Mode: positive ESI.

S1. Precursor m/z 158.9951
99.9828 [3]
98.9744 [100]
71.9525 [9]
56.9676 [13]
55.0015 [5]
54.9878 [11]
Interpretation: Likely inorganic or metal-containing ion. Retention time: 586 s.

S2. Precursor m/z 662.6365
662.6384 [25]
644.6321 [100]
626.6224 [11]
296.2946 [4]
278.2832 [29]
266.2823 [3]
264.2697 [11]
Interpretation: A weak lead: Cer 43:2;O2, C43H83NO3, [M+H]+. Retention time: 522 s.
Peaks: 264.2697 = C18H34N+; 278.2832 = C19H36N+; 296.2946 = C19H38NO+; 626.6224 = C43H80NO+ (2 H2O lost); 644.6321 = C43H82NO2+ (H2O lost); 662.6384 = precursor

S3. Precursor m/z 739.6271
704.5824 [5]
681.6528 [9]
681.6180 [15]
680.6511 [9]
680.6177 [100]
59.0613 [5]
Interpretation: Ion formula probably C47H83N2O4+. Another ion of the same compound would help confirm this. Retention time: 556 s.
Peaks: 59.0613 = C2H7N2+; 680.6177 = C45H80N2O2+•

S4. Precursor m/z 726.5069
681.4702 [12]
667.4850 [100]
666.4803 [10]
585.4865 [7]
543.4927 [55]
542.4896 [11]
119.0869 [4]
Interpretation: Ion formula probably C38H74NNaO8P+. Retention time: 370 s.

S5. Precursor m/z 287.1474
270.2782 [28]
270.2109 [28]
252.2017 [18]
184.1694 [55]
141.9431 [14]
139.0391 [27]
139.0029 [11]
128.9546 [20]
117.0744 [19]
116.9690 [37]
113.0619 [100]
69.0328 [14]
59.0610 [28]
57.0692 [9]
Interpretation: Ion formula probably C14H23O6+. Retention time: 274 s.

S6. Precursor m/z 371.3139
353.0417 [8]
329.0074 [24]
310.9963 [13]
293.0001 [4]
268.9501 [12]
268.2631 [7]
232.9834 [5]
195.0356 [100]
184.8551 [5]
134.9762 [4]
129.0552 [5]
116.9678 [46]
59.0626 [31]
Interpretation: Ion formula probably C22H43O4+. The call may need more than this one scan. Some main peaks are unassigned, so the spectrum may be mixed. Retention time: 881 s.

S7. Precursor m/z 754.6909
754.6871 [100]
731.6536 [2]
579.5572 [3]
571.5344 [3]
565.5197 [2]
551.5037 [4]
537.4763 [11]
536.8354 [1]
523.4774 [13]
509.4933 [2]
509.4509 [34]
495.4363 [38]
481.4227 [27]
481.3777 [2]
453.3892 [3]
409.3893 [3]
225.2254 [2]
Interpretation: Ion formula C46H92NO6+; adduct and structure open. A better scan would help confirm this. Retention time: 599 s.

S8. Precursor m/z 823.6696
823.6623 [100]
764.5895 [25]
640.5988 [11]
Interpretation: [M+Na]+ of SM 41:1;O2, C46H93N2O6P. Retention time: 492 s.
Peaks: 764.5895 = C43H84NNaO6P+ (C3H9N lost); 823.6623 = precursor

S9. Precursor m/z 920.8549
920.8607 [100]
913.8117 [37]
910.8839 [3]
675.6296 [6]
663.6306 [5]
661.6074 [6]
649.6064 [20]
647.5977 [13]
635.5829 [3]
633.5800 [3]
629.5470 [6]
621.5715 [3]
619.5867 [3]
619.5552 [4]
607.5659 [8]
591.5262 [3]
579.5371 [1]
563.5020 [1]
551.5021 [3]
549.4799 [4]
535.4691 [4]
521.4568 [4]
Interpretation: Ion formula probably C58H114NO6+. A better scan would help confirm this. Retention time: 676 s.

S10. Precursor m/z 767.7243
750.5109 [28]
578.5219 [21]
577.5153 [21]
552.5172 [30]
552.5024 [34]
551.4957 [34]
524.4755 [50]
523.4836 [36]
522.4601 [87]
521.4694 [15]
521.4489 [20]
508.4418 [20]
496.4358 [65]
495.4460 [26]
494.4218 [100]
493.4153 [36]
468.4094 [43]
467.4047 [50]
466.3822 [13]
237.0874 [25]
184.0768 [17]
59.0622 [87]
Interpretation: Ion formula probably C47H95N2O5+. Another ion of the same compound would help confirm this. Retention time: 599 s.

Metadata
Organism: Homo sapiens
Clinical group: bipolar disorder (type I)
Method: positive mode QTOF
Material: fasted plasma
Project: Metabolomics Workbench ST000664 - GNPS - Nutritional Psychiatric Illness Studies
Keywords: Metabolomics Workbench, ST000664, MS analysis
